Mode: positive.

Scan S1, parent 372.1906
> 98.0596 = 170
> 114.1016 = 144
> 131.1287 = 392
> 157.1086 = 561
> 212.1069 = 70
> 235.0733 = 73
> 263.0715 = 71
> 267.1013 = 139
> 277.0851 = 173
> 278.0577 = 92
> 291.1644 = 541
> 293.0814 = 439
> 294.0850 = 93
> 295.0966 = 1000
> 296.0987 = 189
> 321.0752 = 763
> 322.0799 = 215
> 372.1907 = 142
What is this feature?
Small ions: 157.1086 C6H13N4O+, 131.1287 C5H15N4+. No formula scored well. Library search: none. Retention time: 2.9 min.

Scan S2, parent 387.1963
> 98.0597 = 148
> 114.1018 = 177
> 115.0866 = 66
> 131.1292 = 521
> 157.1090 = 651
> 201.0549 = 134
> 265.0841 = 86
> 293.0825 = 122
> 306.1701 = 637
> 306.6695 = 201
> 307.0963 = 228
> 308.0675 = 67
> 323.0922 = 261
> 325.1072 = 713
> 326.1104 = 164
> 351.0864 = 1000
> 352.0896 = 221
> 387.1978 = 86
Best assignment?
Small ions: 131.1292 C5H15N4+, 115.0866 C5H11N2O+, 98.0597 C5H8NO+. No formula scored well. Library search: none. Retention time: 2.9 min.

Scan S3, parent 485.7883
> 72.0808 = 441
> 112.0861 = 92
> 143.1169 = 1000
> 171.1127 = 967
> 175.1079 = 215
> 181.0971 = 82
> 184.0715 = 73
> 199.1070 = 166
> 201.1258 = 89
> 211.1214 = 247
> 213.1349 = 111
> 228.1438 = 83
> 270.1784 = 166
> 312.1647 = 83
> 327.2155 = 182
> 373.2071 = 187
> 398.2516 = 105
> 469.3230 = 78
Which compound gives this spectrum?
Small ions: 171.1127 C8H15N2O2+, 72.0808 C4H10N+. No formula scored well. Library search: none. Retention time: 3.0 min.

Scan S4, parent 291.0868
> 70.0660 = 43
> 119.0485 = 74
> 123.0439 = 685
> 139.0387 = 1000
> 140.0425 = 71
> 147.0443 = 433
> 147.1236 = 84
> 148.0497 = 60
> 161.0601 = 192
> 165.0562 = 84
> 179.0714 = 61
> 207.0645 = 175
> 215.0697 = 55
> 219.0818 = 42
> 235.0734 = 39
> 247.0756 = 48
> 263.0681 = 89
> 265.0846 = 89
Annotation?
Likely epicatechin, Oc1cc(O)c2c(c1)OC(c1ccc(O)c(O)c1)C(O)C2 (C15H14O6, [M+H]+). Likely class: Flavonoids. Retention time: 3.0 min.
Assigned peaks: 119.0485 C8H7O+; 123.0439 C7H7O2+; 139.0387 C7H7O3+; 147.0443 C9H7O2+; 161.0601 C10H9O2+; 207.0645 C11H11O4+; 215.0697 C13H11O3+
Chance of each structure for C15H14O6 [M+H]+: epicatechin, Oc1cc(O)c2c(c1)OC(c1ccc(O)c(O)c1)C(O)C2, p=0.81; not listed, p=0.19

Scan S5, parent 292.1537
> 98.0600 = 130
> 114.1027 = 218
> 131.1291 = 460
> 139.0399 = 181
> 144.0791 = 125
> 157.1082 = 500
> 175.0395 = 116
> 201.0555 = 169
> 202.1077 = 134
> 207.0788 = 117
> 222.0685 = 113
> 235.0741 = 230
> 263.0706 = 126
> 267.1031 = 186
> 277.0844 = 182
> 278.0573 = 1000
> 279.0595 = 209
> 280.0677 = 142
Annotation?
Small ions: 157.1082 C6H13N4O+, 131.1291 C5H15N4+, 114.1027 C5H12N3+, 98.0600 C5H8NO+. No formula scored well. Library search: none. Retention time: 3.0 min.

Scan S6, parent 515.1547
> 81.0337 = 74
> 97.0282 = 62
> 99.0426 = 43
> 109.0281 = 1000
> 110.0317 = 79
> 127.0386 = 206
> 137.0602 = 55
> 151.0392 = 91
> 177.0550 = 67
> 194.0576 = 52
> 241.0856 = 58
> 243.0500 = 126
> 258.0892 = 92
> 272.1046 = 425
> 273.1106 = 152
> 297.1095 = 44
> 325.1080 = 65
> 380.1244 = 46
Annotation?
Small ions: 137.0602 C8H9O2+, 109.0281 C6H5O2+, 97.0282 C5H5O2+, 81.0337 C5H5O+. No formula scored well. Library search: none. Retention time: 3.5 min.

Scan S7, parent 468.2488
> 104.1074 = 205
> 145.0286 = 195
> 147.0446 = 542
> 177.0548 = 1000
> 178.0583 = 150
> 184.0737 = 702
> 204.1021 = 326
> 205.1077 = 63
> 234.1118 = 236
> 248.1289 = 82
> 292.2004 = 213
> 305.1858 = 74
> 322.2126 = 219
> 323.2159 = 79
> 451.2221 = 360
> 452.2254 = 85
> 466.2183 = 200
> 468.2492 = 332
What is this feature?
Precursor loses NH3 to 451.2221. Ranked ion formulas (unconfirmed): C26H34N3O5+ (score 0.63, explains 86%). If C26H34N3O5+: peaks explained: 451.2221 C26H31N2O5+, 322.2126 C17H28N3O3+, 305.1858 C17H25N2O3+, 248.1289 C14H18NO3+, 234.1118 C13H16NO3+, 204.1021 C12H14NO2+, 177.0548 C10H9O3+, 147.0446 C9H7O2+, 145.0286 C9H5O2+, 104.1074 C5H14NO+. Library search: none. Retention time: 3.5 min.

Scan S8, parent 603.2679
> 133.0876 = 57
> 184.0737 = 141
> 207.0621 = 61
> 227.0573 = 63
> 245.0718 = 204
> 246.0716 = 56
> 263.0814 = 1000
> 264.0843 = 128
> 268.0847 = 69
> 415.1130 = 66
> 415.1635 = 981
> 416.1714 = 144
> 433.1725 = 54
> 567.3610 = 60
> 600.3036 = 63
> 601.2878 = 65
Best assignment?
Ranked ion formulas (unconfirmed): C32H40N2NaO8+ (score 0.32, explains 84%). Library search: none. Retention time: 3.7 min.

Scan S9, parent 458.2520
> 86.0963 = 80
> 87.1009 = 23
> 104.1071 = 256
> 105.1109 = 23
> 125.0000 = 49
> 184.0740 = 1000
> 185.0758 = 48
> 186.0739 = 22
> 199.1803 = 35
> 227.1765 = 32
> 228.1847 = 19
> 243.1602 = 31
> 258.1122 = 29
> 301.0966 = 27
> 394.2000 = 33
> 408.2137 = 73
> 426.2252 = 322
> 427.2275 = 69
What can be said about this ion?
Ion formula probably C19H41NO9P+. Retention time: 3.7 min.
Assigned peaks: 86.0963 C5H12N+; 104.1071 C5H14NO+; 125.0000 C2H6O4P+; 408.2137 C18H35NO7P+; 426.2252 C18H37NO8P+

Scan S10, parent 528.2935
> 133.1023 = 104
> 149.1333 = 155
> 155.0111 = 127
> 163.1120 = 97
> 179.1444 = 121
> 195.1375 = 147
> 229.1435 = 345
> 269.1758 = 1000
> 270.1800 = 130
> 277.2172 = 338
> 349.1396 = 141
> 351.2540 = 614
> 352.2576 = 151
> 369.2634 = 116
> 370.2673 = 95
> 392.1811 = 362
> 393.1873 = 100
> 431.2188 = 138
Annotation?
Small ions: 163.1120 C11H15O+. No formula scored well. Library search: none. Retention time: 4.1 min.

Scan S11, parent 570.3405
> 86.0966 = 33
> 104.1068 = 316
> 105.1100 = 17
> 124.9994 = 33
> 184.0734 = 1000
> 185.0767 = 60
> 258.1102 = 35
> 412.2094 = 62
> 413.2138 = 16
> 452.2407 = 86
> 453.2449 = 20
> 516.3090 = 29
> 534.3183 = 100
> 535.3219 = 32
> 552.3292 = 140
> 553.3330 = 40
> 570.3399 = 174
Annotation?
Tentatively the lipid LPC 18:1;O3 (C26H52NO10P, [M+H]+). Retention time: 4.1 min.
Assigned peaks: 104.1068 C5H14NO+; 412.2094 C17H35NO8P+; 452.2407 C20H39NO8P+; 534.3183 C26H49NO8P+; 552.3292 C26H51NO9P+; 570.3399 precursor

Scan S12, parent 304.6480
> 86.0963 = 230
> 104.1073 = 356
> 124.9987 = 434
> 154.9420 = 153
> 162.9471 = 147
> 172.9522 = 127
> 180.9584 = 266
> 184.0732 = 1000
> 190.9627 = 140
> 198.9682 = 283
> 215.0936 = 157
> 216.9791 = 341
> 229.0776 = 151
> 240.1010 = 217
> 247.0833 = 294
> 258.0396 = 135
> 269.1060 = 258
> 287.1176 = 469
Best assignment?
Small ions: 104.1073 C5H14NO+, 86.0963 C5H12N+. Often a marker: 104.1073 (choline); isomers are possible. No formula scored well. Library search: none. Retention time: 4.1 min.

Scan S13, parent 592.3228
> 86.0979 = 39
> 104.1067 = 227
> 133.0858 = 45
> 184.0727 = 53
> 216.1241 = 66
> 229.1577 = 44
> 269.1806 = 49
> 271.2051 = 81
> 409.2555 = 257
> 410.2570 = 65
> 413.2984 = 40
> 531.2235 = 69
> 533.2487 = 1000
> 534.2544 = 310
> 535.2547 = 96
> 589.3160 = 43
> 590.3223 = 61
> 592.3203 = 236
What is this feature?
Tentatively the lipid LPC 18:1;O3 (C26H52NO10P, [M+Na]+). This ion alone may not settle the call. Retention time: 4.2 min.
Assigned peaks: 104.1067 C5H14NO+; 133.0858 C6H13O3+; 216.1241 C10H18NO4+; 271.2051 C19H27O+; 409.2555 C21H38NaO6+; 533.2487 C23H43NaO10P+; 592.3203 precursor

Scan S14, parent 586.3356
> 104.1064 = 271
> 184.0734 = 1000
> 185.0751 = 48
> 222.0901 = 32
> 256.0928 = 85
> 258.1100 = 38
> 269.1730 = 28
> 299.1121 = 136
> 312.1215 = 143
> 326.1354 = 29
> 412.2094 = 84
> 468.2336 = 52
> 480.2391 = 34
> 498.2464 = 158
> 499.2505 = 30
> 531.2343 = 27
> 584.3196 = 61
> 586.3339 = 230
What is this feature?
Ion formula probably C26H53NO11P+. This ion alone may not settle the call. Retention time: 4.3 min.
Assigned peaks: 104.1064 C5H14NO+; 299.1121 C14H19O7+; 312.1215 C11H23NO7P+; 412.2094 C17H35NO8P+; 498.2464 C21H41NO10P+; 586.3339 precursor

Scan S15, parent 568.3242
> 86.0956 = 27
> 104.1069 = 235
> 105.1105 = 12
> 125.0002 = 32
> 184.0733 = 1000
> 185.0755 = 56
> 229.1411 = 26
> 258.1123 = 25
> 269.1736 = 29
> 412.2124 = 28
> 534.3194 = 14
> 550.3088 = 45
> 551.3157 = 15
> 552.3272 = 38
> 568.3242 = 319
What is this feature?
Tentatively the lipid PC 18:1;O2 (C26H50NO10P, [M+H]+). Retention time: 4.3 min.
Assigned peaks: 104.1069 C5H14NO+; 568.3242 precursor

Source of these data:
Source given for the study: food metagenome
Acquired on: maXis
Preparation in this study: Foods extracted in ethanol; C18 reversed-phase UHPLC on a Bruker maXis Impact, positive polarity LC-MS/MS.
Method: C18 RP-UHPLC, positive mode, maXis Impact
Extract: ethanol
Material: food
Dose: 1x dilution
Title: FOOD Project - Plate 1
Tags: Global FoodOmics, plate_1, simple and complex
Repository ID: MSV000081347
